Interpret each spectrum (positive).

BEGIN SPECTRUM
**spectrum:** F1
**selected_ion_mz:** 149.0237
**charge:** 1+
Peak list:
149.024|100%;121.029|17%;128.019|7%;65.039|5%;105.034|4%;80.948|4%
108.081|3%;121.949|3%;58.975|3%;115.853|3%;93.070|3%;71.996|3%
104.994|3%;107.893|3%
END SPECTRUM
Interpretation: Composition C8H5O3+; not identified further. RT = 407 s

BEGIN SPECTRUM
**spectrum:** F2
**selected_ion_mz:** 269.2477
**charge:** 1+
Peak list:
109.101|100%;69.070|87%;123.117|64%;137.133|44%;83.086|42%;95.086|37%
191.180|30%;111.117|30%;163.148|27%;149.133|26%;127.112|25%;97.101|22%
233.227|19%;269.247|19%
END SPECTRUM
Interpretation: Likely formula C17H32O2 ([M+H]+, ion C17H33O2+). RT = 407 s.
Chance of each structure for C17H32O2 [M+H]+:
CC(O)CC1C(C)(O)CCC2C(C)(C)CCCC21C: 0.16
something else: 0.84
Peak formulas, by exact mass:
69.070 = C5H9+
83.086 = C6H11+ (loss of C11H22O2)
95.086 = C7H11+ (loss of C10H22O2)
97.101 = C7H13+ (loss of C10H20O2)
109.101 = C8H13+ (loss of C9H20O2)
111.117 = C8H15+ (loss of C9H18O2)
123.117 = C9H15+ (loss of C8H18O2)
127.112 = C8H15O+ (loss of C9H18O)
137.133 = C10H17+ (loss of C7H16O2)
191.180 = C14H23+ (loss of C3H10O2)
233.227 = C17H29+ (loss of 2 H2O)
269.247 = C17H33O2+ (precursor)

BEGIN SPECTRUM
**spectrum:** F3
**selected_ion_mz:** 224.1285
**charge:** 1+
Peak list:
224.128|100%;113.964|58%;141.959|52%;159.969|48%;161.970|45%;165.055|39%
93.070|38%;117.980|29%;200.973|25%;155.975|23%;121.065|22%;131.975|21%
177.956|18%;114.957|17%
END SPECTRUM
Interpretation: Tentative composition C12H18NO3+. This spectrum alone may not be enough to confirm it. Much of the strong signal is not assigned to this ion. RT = 412 s

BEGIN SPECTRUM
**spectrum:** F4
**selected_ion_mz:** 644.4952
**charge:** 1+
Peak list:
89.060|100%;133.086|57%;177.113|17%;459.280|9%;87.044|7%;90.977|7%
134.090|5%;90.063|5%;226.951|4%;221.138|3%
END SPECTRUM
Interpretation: Likely formula C32H66O11 ([M+NH4]+, ion C32H70NO11+). Class: Organooxygen compounds. RT = 411 s.
Chance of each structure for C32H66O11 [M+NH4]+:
CCCCCCCCCCCCOCCOCCOCCOCCOCCOCCOCCOCCOCCOCCO: 0.37
CC(C)CC(C)CC(CC(C)C)OCCOCCOCCOCCOCCOCCOCCOCCOCCOCCO: 0.06
CCCCCCCCCCC(C)OCCOCCOCCOCCOCCOCCOCCOCCOCCOCCO (in silico): 0.04
something else: 0.53
Peak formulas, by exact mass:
87.044 = C4H7O2+
89.060 = C4H9O2+
133.086 = C6H13O3+
177.113 = C8H17O4+
459.280 = C20H43O11+ (loss of C12H27N)

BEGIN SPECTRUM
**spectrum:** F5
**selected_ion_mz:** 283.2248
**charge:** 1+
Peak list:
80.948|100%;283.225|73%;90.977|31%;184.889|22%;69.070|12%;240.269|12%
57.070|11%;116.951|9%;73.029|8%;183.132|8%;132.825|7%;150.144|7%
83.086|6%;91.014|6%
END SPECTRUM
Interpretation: Likely inorganic or metal-containing ion. A better scan would help confirm this. RT = 409 s

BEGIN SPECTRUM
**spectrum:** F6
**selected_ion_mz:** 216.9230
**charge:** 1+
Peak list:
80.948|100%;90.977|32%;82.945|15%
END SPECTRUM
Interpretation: Reads as salt cluster ion (C2O2ClF3Na3+). RT = 410 s

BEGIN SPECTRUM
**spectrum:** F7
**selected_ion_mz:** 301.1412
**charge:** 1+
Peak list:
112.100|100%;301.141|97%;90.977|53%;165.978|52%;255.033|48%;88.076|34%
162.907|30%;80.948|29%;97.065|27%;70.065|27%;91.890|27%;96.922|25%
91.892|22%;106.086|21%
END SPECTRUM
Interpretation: Low-mass fragments fit 106.086 C4H12NO2+, 97.065 C6H9O+, 88.076 C4H10NO+, 70.065 C4H8N+. Possible markers: 70.065 (proline immonium). RT = 408 s

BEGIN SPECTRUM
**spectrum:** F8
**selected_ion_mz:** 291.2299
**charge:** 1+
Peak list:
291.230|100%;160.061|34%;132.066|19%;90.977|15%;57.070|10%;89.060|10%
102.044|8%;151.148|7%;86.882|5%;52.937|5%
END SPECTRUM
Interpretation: Composition C17H32NaO2+; not identified further. Another ion of the same compound would help confirm this. RT = 408 s

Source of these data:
Organism: Rattus norvegicus
Acquired on: Q Exactive
Sample: sex: male
Title: Nicotine Feeding Response Metabolomics
MassIVE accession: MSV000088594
